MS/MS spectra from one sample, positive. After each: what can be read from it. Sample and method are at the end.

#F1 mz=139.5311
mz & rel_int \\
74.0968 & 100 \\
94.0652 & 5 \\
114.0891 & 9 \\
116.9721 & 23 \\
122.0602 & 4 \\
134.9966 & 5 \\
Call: Unassigned. RT 83 s.

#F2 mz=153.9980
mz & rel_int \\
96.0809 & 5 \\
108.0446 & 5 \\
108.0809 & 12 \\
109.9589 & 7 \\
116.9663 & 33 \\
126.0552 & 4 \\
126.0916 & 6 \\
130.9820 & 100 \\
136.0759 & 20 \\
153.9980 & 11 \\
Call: Likely inorganic or metal-containing ion. Estimated probability 0.80. RT 92 s.

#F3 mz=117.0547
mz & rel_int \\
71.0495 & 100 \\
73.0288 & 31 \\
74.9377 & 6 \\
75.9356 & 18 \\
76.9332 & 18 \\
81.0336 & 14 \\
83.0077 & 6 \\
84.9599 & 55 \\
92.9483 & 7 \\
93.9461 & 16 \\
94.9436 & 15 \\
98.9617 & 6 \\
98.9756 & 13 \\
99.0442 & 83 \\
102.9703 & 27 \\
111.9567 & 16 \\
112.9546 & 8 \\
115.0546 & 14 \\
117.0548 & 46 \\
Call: The ion is C5H9O3+. A better scan would help confirm this. Estimated probability 0.91. RT 84 s.
Peaks: 117.0548 C5H9O3+ (precursor) | 99.0442 C5H7O2+ | 81.0336 C5H5O+ | 73.0288 C3H5O2+ | 71.0495 C4H7O+

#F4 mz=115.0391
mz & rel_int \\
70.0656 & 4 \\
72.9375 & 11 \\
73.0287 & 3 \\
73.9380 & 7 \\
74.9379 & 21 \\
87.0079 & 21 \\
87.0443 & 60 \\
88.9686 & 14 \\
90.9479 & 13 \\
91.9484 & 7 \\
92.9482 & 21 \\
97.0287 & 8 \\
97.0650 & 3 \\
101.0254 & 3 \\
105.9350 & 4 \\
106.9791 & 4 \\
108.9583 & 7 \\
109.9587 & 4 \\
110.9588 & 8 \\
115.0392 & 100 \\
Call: C5H7O3+; most likely C5H6O3 as [M+H]+. No structure assigned. RT 85 s.

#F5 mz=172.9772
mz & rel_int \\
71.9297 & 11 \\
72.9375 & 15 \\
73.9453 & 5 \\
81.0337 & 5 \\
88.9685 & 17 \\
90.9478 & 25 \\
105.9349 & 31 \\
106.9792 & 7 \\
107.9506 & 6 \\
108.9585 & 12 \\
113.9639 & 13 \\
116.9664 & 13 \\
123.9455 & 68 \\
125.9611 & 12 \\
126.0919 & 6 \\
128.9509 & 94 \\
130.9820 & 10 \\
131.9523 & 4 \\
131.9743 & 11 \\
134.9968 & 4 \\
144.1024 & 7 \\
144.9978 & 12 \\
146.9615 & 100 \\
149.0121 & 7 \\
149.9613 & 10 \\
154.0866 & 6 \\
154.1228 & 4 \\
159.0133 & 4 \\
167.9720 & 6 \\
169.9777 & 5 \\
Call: Likely inorganic or metal-containing ion. Estimated probability 0.80. RT 86 s.

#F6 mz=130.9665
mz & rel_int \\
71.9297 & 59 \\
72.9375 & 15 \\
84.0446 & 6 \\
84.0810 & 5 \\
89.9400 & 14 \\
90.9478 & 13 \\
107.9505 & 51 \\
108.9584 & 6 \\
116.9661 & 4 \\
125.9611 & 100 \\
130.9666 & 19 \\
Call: Likely inorganic or metal-containing ion. Estimated probability 0.80. RT 86 s.

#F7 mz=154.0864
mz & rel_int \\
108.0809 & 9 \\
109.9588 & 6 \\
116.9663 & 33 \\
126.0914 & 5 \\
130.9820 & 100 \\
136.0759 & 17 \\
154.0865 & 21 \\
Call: The ion is C8H12NO2+. Much of the strong signal is not assigned to this ion. RT 94 s.

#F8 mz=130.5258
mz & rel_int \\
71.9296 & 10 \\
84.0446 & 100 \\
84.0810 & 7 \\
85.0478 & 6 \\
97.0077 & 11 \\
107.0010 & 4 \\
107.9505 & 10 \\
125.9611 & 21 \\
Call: Not annotated. RT 84 s.

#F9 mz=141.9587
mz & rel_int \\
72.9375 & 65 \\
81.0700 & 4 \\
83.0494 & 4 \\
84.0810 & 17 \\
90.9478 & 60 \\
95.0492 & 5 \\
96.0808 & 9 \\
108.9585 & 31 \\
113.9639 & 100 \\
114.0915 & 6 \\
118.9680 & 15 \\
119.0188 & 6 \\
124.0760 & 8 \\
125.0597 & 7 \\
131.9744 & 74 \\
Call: Likely inorganic or metal-containing ion. Estimated probability 0.80. RT 90 s.

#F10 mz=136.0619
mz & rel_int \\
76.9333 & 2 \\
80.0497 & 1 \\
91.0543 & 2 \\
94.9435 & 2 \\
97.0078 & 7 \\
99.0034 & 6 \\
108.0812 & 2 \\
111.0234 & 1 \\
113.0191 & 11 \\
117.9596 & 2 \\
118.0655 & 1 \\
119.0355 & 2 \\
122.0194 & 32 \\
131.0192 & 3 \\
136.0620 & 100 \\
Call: The ion is C5H6N5+. RT 83 s.

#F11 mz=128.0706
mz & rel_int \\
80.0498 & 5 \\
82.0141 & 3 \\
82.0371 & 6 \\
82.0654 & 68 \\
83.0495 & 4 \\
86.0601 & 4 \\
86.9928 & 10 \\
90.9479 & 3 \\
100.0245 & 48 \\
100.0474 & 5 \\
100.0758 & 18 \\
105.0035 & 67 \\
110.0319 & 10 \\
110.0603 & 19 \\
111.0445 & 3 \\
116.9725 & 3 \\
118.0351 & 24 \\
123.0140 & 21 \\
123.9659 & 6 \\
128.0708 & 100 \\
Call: The ion is C6H10NO2+. RT 88 s.

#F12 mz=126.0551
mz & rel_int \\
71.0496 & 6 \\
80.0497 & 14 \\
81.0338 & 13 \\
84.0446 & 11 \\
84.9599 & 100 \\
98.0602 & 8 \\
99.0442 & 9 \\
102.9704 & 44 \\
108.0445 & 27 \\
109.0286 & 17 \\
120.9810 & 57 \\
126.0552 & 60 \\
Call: C6H8NO2+; most likely C6H7NO2 as [M+H]+. No structure assigned. Much of the strong signal is not assigned to this ion. RT 91 s.

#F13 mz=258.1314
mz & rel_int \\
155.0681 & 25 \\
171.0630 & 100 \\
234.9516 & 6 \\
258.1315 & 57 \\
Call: The ion is C10H21NNaO5+. A better scan would help confirm this. Estimated probability 0.94. RT 82 s.
Peaks: 258.1315 C10H21NNaO5+ (precursor) | 171.0630 C6H12NaO4+ | 155.0681 C6H12NaO3+

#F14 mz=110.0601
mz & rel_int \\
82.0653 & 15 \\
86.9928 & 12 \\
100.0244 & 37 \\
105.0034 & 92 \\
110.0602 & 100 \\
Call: The ion is C6H8NO+. This ion alone may not settle the call. Much of the strong signal is not assigned to this ion. RT 84 s.

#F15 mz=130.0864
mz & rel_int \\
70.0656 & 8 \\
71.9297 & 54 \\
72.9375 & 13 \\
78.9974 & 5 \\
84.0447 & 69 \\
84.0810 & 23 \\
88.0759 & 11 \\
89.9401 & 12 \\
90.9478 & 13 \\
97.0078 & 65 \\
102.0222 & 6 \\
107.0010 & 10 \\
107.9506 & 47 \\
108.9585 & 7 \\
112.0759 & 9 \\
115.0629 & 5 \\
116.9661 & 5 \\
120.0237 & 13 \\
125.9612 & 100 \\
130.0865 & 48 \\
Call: C6H12NO2+; most likely C6H11NO2 as [M+H]+. No structure assigned. Much of the strong signal is not assigned to this ion. RT 92 s.

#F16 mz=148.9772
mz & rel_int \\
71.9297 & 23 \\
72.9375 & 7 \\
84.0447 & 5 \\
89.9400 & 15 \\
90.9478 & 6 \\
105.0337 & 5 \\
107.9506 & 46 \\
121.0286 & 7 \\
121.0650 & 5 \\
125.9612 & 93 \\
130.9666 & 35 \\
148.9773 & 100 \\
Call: Likely iron adduct ion: FeC2H7NO3+. Estimated probability 0.97. RT 88 s.

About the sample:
Organism or sample type: Solanum lycopersicum
Instrument: Q Exactive
Preparation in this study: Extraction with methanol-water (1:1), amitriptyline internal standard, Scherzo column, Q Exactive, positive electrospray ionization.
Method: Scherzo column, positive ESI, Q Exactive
Extract: moist swab (50% ethanol)
Material: Surface
Study: Tomato Endophyte Positive Mode
